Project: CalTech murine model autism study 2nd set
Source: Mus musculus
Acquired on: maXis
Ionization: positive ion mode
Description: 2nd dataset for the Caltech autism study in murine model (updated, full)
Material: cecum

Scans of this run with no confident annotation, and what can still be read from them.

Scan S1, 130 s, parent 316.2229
Dominant (>50%) | 86.0967 [C5H12N+]	157.1328 [C8H17N2O+]	185.1284 [C9H17N2O2+]
Minor (5-20%) | 120.0816 [C8H10N+]	130.0665	146.0553 [C4H8N3O3+]	156.0827	186.1281 [C13H16N+]	242.0417	245.1849 [C12H25N2O3+]
Assignment: Ion C15H30N3O4+, likely [M+H]+ of C15H29N3O4; structure open. This scan alone may not settle the call.
Chance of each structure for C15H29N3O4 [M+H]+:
15% Leu-Ala-Leu, CC(C)CC(N)C(=O)NC(C)C(=O)NC(CC(C)C)C(=O)O
6% Ile-Ala-Ile, CCC(C)C(N)C(=O)NC(C)C(=O)NC(C(=O)O)C(C)CC
5% Ala-Leu-Leu, CC(C)CC(NC(=O)C(CC(C)C)NC(=O)C(C)N)C(=O)O
5% Ala-Ile-Ile, CCC(C)C(NC(=O)C(NC(=O)C(C)N)C(C)CC)C(=O)O
4% Ile-Ala-Leu, CCC(C)C(N)C(=O)NC(C)C(=O)NC(CC(C)C)C(=O)O
65% other

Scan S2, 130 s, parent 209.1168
Dominant (>50%) | 121.0642 [C8H9O+]	121.1001 [C9H13+]	163.1129 [C11H15O+]	191.1079 [C12H15O2+]
Major (20-50%) | 209.1157 [C12H17O3+ (precursor)]
Minor (5-20%) | 135.1202	145.1019 [C11H13+]	164.1157	167.0693 [C9H11O3+]	182.1256
Assignment: Ion C12H17O3+, likely [M+H]+ of C12H16O3; structure open.

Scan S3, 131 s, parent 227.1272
Dominant (>50%) | 121.1015 [C9H13+]	191.1058 [C12H15O2+]	227.1269 [C12H19O4+ (precursor)]
Major (20-50%) | 163.1112 [C11H15O+]	181.1182	209.1149
Minor (5-20%) | 122.1040	131.0862 [C10H11+]	145.0982	149.0986
Assignment: Ion C12H19O4+, likely [M+H]+ of C12H18O4; structure open.
Chance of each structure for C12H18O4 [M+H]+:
12% O=C(O)CC1CCC2C(CC(=O)O)CCC12
6% 2-[3-(carboxymethyl)-2-bicyclo[2.2.2]octanyl]acetic acid, O=C(O)CC1C2CCC(CC2)C1CC(=O)O
82% other

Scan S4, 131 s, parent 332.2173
Dominant (>50%) | 173.1277 [C8H17N2O2+]	201.1224 [C9H17N2O3+]
Major (20-50%) | 86.0975 [C5H12N+]	121.0656 [C8H9O+]	332.2137
Minor (5-20%) | 123.0440 [C7H7O2+]	149.0638	167.0726 [C12H9N+•]	174.1336	202.1258
Assignment: Ion C15H30N3O5+, likely [M+H]+ of C15H29N3O5; structure open. This scan alone may not settle the call.
Chance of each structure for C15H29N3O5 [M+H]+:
15% Ser-Leu-Leu, CC(C)CC(NC(=O)C(CC(C)C)NC(=O)C(N)CO)C(=O)O
9% Ser-Ile-Ile, CCC(C)C(NC(=O)C(NC(=O)C(N)CO)C(C)CC)C(=O)O
8% Ser-Ile-Leu, CCC(C)C(NC(=O)C(N)CO)C(=O)NC(CC(C)C)C(=O)O
5% Thr-Val-Leu, CC(C)CC(NC(=O)C(NC(=O)C(N)C(C)O)C(C)C)C(=O)O
4% Ser-Leu-Ile, CCC(C)C(NC(=O)C(CC(C)C)NC(=O)C(N)CO)C(=O)O
59% other

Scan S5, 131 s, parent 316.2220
Dominant (>50%) | 86.0965 [C5H12N+]
Major (20-50%) | 157.1337 [C8H17N2O+]	185.1279 [C9H17N2O2+]	188.0675 [C6H10N3O4+]	314.1198	316.2211 [C15H30N3O4+ (precursor)]
Minor (5-20%) | 146.0571	185.0993	314.1509	314.1878
Assignment: Ion C15H30N3O4+, likely [M+H]+ of C15H29N3O4; structure open. This scan alone may not settle the call.
Chance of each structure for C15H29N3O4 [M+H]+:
13% Leu-Ala-Leu, CC(C)CC(N)C(=O)NC(C)C(=O)NC(CC(C)C)C(=O)O
6% Ile-Ala-Ile, CCC(C)C(N)C(=O)NC(C)C(=O)NC(C(=O)O)C(C)CC
5% Ala-Leu-Leu, CC(C)CC(NC(=O)C(CC(C)C)NC(=O)C(C)N)C(=O)O
5% Ala-Ile-Ile, CCC(C)C(NC(=O)C(NC(=O)C(C)N)C(C)CC)C(=O)O
3% Ile-Ala-Leu, CCC(C)C(N)C(=O)NC(C)C(=O)NC(CC(C)C)C(=O)O
68% other

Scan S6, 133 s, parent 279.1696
Dominant (>50%) | 86.0965 [C5H12N+]	120.0805 [C8H10N+]	279.1699 [C15H23N2O3+ (precursor)]
Minor (5-20%) | 121.0835	166.0863 [C9H12NO2+]
Trace (<5%) | 87.1013	167.0885	213.0275	233.1649	261.1537
Assignment: [M+H]+ of C15H22N2O3; a weak lead is H-Leu-Phe-OH, CC(C)CC(N)C(=O)NC(Cc1ccccc1)C(=O)O or something close to it.
Chance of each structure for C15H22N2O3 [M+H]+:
52% H-Leu-Phe-OH, CC(C)CC(N)C(=O)NC(Cc1ccccc1)C(=O)O
6% H-Ile-Phe, CCC(C)C(N)C(=O)NC(Cc1ccccc1)C(=O)O
42% other

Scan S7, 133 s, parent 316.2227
Dominant (>50%) | 86.0971 [C5H12N+]	185.1284 [C9H17N2O2+]
Major (20-50%) | 157.1326 [C8H17N2O+]	316.2216 [C15H30N3O4+ (precursor)]
Minor (5-20%) | 120.0785	132.1049	186.1328	203.1392 [C9H19N2O3+]	271.1415	314.1933
Assignment: Ion C15H30N3O4+, likely [M+H]+ of C15H29N3O4; structure open. This scan alone may not settle the call.
Chance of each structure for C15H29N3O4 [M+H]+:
15% Leu-Ala-Leu, CC(C)CC(N)C(=O)NC(C)C(=O)NC(CC(C)C)C(=O)O
6% Ile-Ala-Ile, CCC(C)C(N)C(=O)NC(C)C(=O)NC(C(=O)O)C(C)CC
5% Ala-Leu-Leu, CC(C)CC(NC(=O)C(CC(C)C)NC(=O)C(C)N)C(=O)O
5% Ala-Ile-Ile, CCC(C)C(NC(=O)C(NC(=O)C(C)N)C(C)CC)C(=O)O
4% Ile-Ala-Leu, CCC(C)C(N)C(=O)NC(C)C(=O)NC(CC(C)C)C(=O)O
65% other

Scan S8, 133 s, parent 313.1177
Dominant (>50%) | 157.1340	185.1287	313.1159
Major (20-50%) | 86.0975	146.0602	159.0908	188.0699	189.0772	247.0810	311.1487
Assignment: Best ion formula, uncertain: C17H17N2O4+. This scan alone may not settle the call.

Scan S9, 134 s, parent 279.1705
Dominant (>50%) | 86.0968 [C5H12N+]	279.1684 [C15H23N2O3+ (precursor)]
Major (20-50%) | 120.0812 [C8H10N+]
Minor (5-20%) | 87.0982	166.0878	261.0802
Trace (<5%) | 143.0870	146.0868	156.0791	203.0504
Assignment: Ion C15H23N2O3+, likely [M+H]+ of C15H22N2O3; structure open. This scan alone may not settle the call.
Chance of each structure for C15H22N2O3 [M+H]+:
20% tolycaine, CCN(CC)CC(=O)Nc1c(C)cccc1C(=O)OC
5% H-Leu-Phe-OH, CC(C)CC(N)C(=O)NC(Cc1ccccc1)C(=O)O
75% other

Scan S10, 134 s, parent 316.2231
Dominant (>50%) | 86.0964 [C5H12N+]	157.1337 [C8H17N2O+]	185.1292 [C9H17N2O2+]
Major (20-50%) | 132.0987
Minor (5-20%) | 84.0811 [C5H10N+]	130.0882	149.0600 [C9H9O2+]	164.0351 [C8H6NO3+]	201.1226 [C9H17N2O3+]	314.1756
Assignment: Ion C15H30N3O4+, likely [M+H]+ of C15H29N3O4; structure open.
Chance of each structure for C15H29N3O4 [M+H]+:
18% Leu-Ala-Leu, CC(C)CC(N)C(=O)NC(C)C(=O)NC(CC(C)C)C(=O)O
8% Ile-Ala-Ile, CCC(C)C(N)C(=O)NC(C)C(=O)NC(C(=O)O)C(C)CC
7% Ala-Leu-Leu, CC(C)CC(NC(=O)C(CC(C)C)NC(=O)C(C)N)C(=O)O
6% Ala-Ile-Ile, CCC(C)C(NC(=O)C(NC(=O)C(C)N)C(C)CC)C(=O)O
5% Ile-Ala-Leu, CCC(C)C(N)C(=O)NC(C)C(=O)NC(CC(C)C)C(=O)O
56% other

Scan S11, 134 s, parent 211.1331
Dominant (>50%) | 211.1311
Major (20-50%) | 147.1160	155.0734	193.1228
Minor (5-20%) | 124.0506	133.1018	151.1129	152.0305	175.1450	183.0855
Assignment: Composition C12H19O3+; not identified further.

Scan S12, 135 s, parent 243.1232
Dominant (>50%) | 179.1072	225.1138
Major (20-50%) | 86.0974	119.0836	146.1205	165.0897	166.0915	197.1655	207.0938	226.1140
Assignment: Neutral losses: CH2O2 + H2O to 179.1072. Low-mass fragments fit 86.0974 C5H12N+. Possible markers: 86.0974 (leucine or isoleucine immonium). Formula: undetermined. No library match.

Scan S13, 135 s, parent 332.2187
Dominant (>50%) | 173.1292 [C8H17N2O2+]	201.1231 [C9H17N2O3+]	330.2006
Major (20-50%) | 86.0963 [C5H12N+]	332.2172 [C15H30N3O5+ (precursor)]
Minor (5-20%) | 112.0876 [C5H10N3+]	120.0804 [C8H10N+]	132.1029 [C6H14NO2+]	298.1718	299.1837 [C14H25N3O4+•]
Assignment: Ion C15H30N3O5+, likely [M+H]+ of C15H29N3O5; structure open.
Chance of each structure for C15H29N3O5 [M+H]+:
20% Ser-Leu-Leu, CC(C)CC(NC(=O)C(CC(C)C)NC(=O)C(N)CO)C(=O)O
12% Ser-Ile-Ile, CCC(C)C(NC(=O)C(NC(=O)C(N)CO)C(C)CC)C(=O)O
11% Ser-Ile-Leu, CCC(C)C(NC(=O)C(N)CO)C(=O)NC(CC(C)C)C(=O)O
6% Thr-Val-Leu, CC(C)CC(NC(=O)C(NC(=O)C(N)C(C)O)C(C)C)C(=O)O
5% Ser-Leu-Ile, CCC(C)C(NC(=O)C(CC(C)C)NC(=O)C(N)CO)C(=O)O
46% other

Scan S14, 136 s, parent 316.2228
Dominant (>50%) | 157.1336 [C8H17N2O+]	185.1287 [C9H17N2O2+]	314.2070
Major (20-50%) | 86.0964 [C5H12N+]	172.1086 [C7H14N3O2+]
Minor (5-20%) | 132.1016 [C6H14NO2+]	149.0614	173.1114	245.1886 [C15H23N3+•]	314.1485
Assignment: Ion C15H30N3O4+, likely [M+H]+ of C15H29N3O4; structure open.
Chance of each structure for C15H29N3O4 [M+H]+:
6% Ala-Leu-Leu, CC(C)CC(NC(=O)C(CC(C)C)NC(=O)C(C)N)C(=O)O
4% Ala-Ile-Ile, CCC(C)C(NC(=O)C(NC(=O)C(C)N)C(C)CC)C(=O)O
3% Ala-Leu-Ile, CCC(C)C(NC(=O)C(CC(C)C)NC(=O)C(C)N)C(=O)O
3% Ala-Ile-Leu, CCC(C)C(NC(=O)C(C)N)C(=O)NC(CC(C)C)C(=O)O
84% other

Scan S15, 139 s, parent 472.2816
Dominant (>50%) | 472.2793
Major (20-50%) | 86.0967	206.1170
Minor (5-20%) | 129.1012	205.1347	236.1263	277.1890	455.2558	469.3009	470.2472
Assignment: Neutral losses: NH3 to 455.2558. Formula candidates: C26H38N3O5+ 0.51; C23H42N3O5S+ 0.14. Top candidate: [M+H]+ of C26H37N3O5. Under C26H38N3O5+: peaks explained: 455.2558 C26H35N2O5+, 236.1263 C13H18NO3+, 206.1170 C12H16NO2+, 205.1347 C12H17N2O+, 129.1012 C6H13N2O+, 86.0967 C5H12N+. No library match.

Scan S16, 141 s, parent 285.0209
Dominant (>50%) | 156.0107 [C6H6NO2S+]	285.0208 [C10H10ClN4O2S+ (precursor)]
Minor (5-20%) | 92.0501 [C6H6N+]	108.0448 [C6H6NO+]
Trace (<5%) | 130.0157	157.0133
Assignment: [M+H]+ of C10H9ClN4O2S; best candidate, uncertain: Sulfachloropyridazine, Nc1ccc(S(=O)(=O)Nc2ccc(Cl)nn2)cc1.
Chance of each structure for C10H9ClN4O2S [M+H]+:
65% Sulfachloropyridazine, Nc1ccc(S(=O)(=O)Nc2ccc(Cl)nn2)cc1
4% Sulfaclozine, Nc1ccc(S(=O)(=O)Nc2cncc(Cl)n2)cc1
31% other

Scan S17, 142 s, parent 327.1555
Dominant (>50%) | 222.1124 [C12H16NO3+]	250.1083 [C13H16NO4+]	267.1336 [C13H19N2O4+]
Major (20-50%) | 166.0501 [C8H8NO3+]	178.1234 [C11H16NO+]	224.1271 [C12H18NO3+]	264.1270	274.1093 [C15H16NO4+]	292.1172 [C15H18NO5+]	327.1510
Assignment: Best ion formula, uncertain: C15H23N2O6+.

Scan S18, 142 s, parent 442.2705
Dominant (>50%) | 206.1179 [C12H16NO2+]	442.2689 [C25H36N3O4+ (precursor)]
Minor (5-20%) | 86.0970 [C5H12N+]	120.0813 [C8H10N+]	205.1326 [C12H17N2O+]	215.1362	277.1937 [C21H25+]	294.2180 [C16H28N3O2+]	425.2401	440.2284
Assignment: Ion C25H36N3O4+, likely [M+H]+ of C25H35N3O4; structure open.
Chance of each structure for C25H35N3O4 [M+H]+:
13% NCCCCN(CCCNC(=O)CCc1ccc(O)cc1)C(=O)CCc1ccc(O)cc1 (in silico)
5% O=C(CCc1ccc(O)cc1)NCCCCNCCCNC(=O)CCc1ccc(O)cc1 (in silico)
82% other

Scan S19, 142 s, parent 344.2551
Dominant (>50%) | 86.0972 [C5H12N+]	185.1646 [C10H21N2O+]	213.1599 [C11H21N2O2+]	344.2560 [C17H34N3O4+ (precursor)]
Major (20-50%) | 342.1960
Minor (5-20%) | 132.0773 [C4H10N3O2+]	186.1739	214.1615	231.1701 [C11H23N2O3+]	342.2354
Assignment: [M+H]+ of C17H33N3O4; a weak lead is Ile-Val-Leu, CCC(C)C(N)C(=O)NC(C(=O)NC(CC(C)C)C(=O)O)C(C)C or something close to it.

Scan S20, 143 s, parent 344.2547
Dominant (>50%) | 86.0971 [C5H12N+]	185.1655 [C10H21N2O+]	213.1603 [C11H21N2O2+]	344.2520 [C17H34N3O4+ (precursor)]
Major (20-50%) | 227.1772 [C12H23N2O2+]
Minor (5-20%) | 120.0804 [C8H10N+]	132.0998	199.1787	245.1846 [C12H25N2O3+]	342.2298
Assignment: [M+H]+ of C17H33N3O4; a weak lead is Ile-Val-Leu, CCC(C)C(N)C(=O)NC(C(=O)NC(CC(C)C)C(=O)O)C(C)C or something close to it.

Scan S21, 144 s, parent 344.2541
Dominant (>50%) | 185.1655 [C10H21N2O+]	213.1602 [C11H21N2O2+]	344.2569 [C17H34N3O4+ (precursor)]
Major (20-50%) | 86.0974 [C5H12N+]	227.1748 [C12H23N2O2+]	245.1871 [C12H25N2O3+]
Minor (5-20%) | 199.1810 [C11H23N2O+]	214.1646	231.1688 [C11H23N2O3+]	342.2397
Assignment: [M+H]+ of C17H33N3O4; a weak lead is Ile-Val-Leu, CCC(C)C(N)C(=O)NC(C(=O)NC(CC(C)C)C(=O)O)C(C)C or something close to it.

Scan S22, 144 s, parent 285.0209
Dominant (>50%) | 156.0116 [C6H6NO2S+]	285.0224 [C10H10ClN4O2S+ (precursor)]
Minor (5-20%) | 108.0440 [C6H6NO+]	123.0807	157.0153	175.0215	187.1102	197.1350	226.1613	267.0501
Assignment: [M+H]+ of C10H9ClN4O2S; best candidate, uncertain: Sulfaclozine, Nc1ccc(S(=O)(=O)Nc2cncc(Cl)n2)cc1.
Chance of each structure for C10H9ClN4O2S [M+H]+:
57% Sulfaclozine, Nc1ccc(S(=O)(=O)Nc2cncc(Cl)n2)cc1
36% Sulfachloropyridazine, Nc1ccc(S(=O)(=O)Nc2ccc(Cl)nn2)cc1
7% other

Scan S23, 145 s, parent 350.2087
Dominant (>50%) | 86.0972 [C5H12N+]	149.0607 [C9H9O2+]	157.1328 [C8H17N2O+]	185.1314 [C14H17+]
Major (20-50%) | 120.0800 [C8H10N+]	166.0872 [C9H12NO2+]	231.1026 [C14H15O3+]	267.1292	329.2128	350.2128
Assignment: Best ion formula, uncertain: C18H28N3O4+.
Chance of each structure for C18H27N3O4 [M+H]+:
14% Leu-Ala-Phe, CC(C)CC(N)C(=O)NC(C)C(=O)NC(Cc1ccccc1)C(=O)O
10% Ala-Leu-Phe, CC(C)CC(NC(=O)C(C)N)C(=O)NC(Cc1ccccc1)C(=O)O
7% Ala-Ile-Phe, CCC(C)C(NC(=O)C(C)N)C(=O)NC(Cc1ccccc1)C(=O)O
6% Ile-Ala-Phe, CCC(C)C(N)C(=O)NC(C)C(=O)NC(Cc1ccccc1)C(=O)O
63% other

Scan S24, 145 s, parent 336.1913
Dominant (>50%) | 136.0617 [C4H10NO4+]	143.1178 [C7H15N2O+]	204.1227 [C9H18NO4+]
Major (20-50%) | 86.0964 [C5H12N+]	120.0802 [C8H10N+]	148.0624 [C8H8N2O+•]	166.0836 [C4H12N3O4+]	193.1086 [C11H15NO2+•]	205.0999 [C16H13+]	336.1904 [C17H26N3O4+ (precursor)]
Assignment: Best ion formula, uncertain: C17H26N3O4+.
Chance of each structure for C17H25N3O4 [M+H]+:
32% Gly-Leu-Phe, CC(C)CC(NC(=O)CN)C(=O)NC(Cc1ccccc1)C(=O)O
5% Gly-Ile-Phe, CCC(C)C(NC(=O)CN)C(=O)NC(Cc1ccccc1)C(=O)O
3% Leu-Gly-Phe, CC(C)CC(N)C(=O)NCC(=O)NC(Cc1ccccc1)C(=O)O
60% other

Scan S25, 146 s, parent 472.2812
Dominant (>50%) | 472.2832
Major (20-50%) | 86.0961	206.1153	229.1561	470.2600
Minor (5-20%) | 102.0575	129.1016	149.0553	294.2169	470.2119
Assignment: Low-mass fragments fit 86.0961 C5H12N+. Possible markers: 86.0961 (leucine or isoleucine immonium). Formula: undetermined. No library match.

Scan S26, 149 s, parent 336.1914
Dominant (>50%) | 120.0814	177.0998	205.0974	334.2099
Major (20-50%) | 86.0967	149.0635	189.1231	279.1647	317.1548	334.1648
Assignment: Formula candidates: C17H26N3O4+ 0.63. Top candidate: [M+H]+ of C17H25N3O4. Under C17H26N3O4+: fragment formulas: 205.0974 C11H13N2O2+, 189.1231 C8H17N2O3+, 120.0814 C8H10N+, 86.0967 C5H12N+. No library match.

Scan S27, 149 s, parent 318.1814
Dominant (>50%) | 159.0918 [C10H11N2+]
Major (20-50%) | 130.0629	144.0784	170.0573 [C6H8N3O3+]	185.1291 [C9H17N2O2+]	204.1266 [C12H16N2O+•]	267.0864	299.1199	301.1667	318.1813 [C17H24N3O3+ (precursor)]
Assignment: Best ion formula, uncertain: C17H24N3O3+. Class: Carboxylic acids and derivatives.
Chance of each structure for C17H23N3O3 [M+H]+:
18% tryptophylisoleucine, CCC(C)C(NC(=O)C(N)Cc1c[nH]c2ccccc12)C(=O)O
6% CC(C)CC(NC(=O)C(N)Cc1c[nH]c2ccccc12)C(=O)O
76% other

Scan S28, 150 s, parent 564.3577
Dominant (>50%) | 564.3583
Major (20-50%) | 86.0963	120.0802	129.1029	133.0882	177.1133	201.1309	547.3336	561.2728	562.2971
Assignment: Best ion formula, uncertain: C24H54NO13+. This scan alone may not settle the call.

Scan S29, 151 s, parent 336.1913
Dominant (>50%) | 143.1182 [C7H15N2O+]	166.0867 [C9H12NO2+]	171.1116 [C8H15N2O2+]
Major (20-50%) | 120.0836	336.1939 [C17H26N3O4+ (precursor)]
Minor (5-20%) | 86.0956 [C5H12N+]	123.0461	161.0447	172.1125	205.1026 [C16H13+]
Assignment: Ion C17H26N3O4+, likely [M+H]+ of C17H25N3O4; structure open.
Chance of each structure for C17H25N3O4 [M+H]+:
20% Gly-Leu-Phe, CC(C)CC(NC(=O)CN)C(=O)NC(Cc1ccccc1)C(=O)O
5% Gly-Ile-Phe, CCC(C)C(NC(=O)CN)C(=O)NC(Cc1ccccc1)C(=O)O
4% Leu-Gly-Phe, CC(C)CC(N)C(=O)NCC(=O)NC(Cc1ccccc1)C(=O)O
71% other

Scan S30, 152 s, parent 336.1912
Dominant (>50%) | 143.1188 [C7H15N2O+]	166.0850 [C9H12NO2+]	171.1147
Major (20-50%) | 86.0958 [C5H12N+]	120.0820 [C8H10N+]	334.1676	336.1891 [C17H26N3O4+ (precursor)]
Minor (5-20%) | 131.0513	144.1184	330.8347
Assignment: Ion C17H26N3O4+, likely [M+H]+ of C17H25N3O4; structure open. This scan alone may not settle the call.
Chance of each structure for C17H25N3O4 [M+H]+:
15% Gly-Leu-Phe, CC(C)CC(NC(=O)CN)C(=O)NC(Cc1ccccc1)C(=O)O
4% Gly-Ile-Phe, CCC(C)C(NC(=O)CN)C(=O)NC(Cc1ccccc1)C(=O)O
3% Leu-Gly-Phe, CC(C)CC(N)C(=O)NCC(=O)NC(Cc1ccccc1)C(=O)O
78% other

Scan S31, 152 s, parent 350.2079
Dominant (>50%) | 86.0967 [C5H12N+]	120.0807 [C8H10N+]	157.1357	185.1299 [C9H17N2O2+]
Major (20-50%) | 166.0878	350.2066 [C18H28N3O4+ (precursor)]
Minor (5-20%) | 87.1002	219.1128 [C12H15N2O2+]	348.1268	348.2267
Assignment: Ion C18H28N3O4+, likely [M+H]+ of C18H27N3O4; structure open.
Chance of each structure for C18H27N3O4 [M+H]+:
17% Ala-Leu-Phe, CC(C)CC(NC(=O)C(C)N)C(=O)NC(Cc1ccccc1)C(=O)O
17% Leu-Ala-Phe, CC(C)CC(N)C(=O)NC(C)C(=O)NC(Cc1ccccc1)C(=O)O
10% Ala-Ile-Phe, CCC(C)C(NC(=O)C(C)N)C(=O)NC(Cc1ccccc1)C(=O)O
7% Ile-Ala-Phe, CCC(C)C(N)C(=O)NC(C)C(=O)NC(Cc1ccccc1)C(=O)O
49% other

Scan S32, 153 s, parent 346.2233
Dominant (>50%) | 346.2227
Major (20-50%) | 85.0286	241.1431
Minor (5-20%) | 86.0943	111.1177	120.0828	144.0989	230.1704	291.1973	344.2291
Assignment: Low-mass fragments fit 111.1177 C8H15+, 85.0286 C4H5O2+. Formula: undetermined. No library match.

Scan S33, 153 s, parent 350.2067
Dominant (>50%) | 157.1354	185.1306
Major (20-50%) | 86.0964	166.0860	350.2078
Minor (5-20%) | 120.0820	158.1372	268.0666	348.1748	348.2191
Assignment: Composition C18H28N3O4+; not identified further. This scan alone may not settle the call.

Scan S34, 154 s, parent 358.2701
Dominant (>50%) | 86.0976 [C5H12N+]	199.1799 [C11H23N2O+]	227.1760 [C12H23N2O2+]
Major (20-50%) | 358.2680 [C18H36N3O4+ (precursor)]
Minor (5-20%) | 132.1026 [C6H14NO2+]	199.1419	228.1798	245.1869 [C12H25N2O3+]	356.1668	356.1954
Assignment: Ion C18H36N3O4+, likely [M+H]+ of C18H35N3O4; structure open. This scan alone may not settle the call.
Chance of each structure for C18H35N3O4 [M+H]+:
13% Leu-leu-leu, CC(C)CC(N)C(=O)NC(CC(C)C)C(=O)NC(CC(C)C)C(=O)O
3% Ile-Ile-Ile, CCC(C)C(N)C(=O)NC(C(=O)NC(C(=O)O)C(C)CC)C(C)CC
84% other
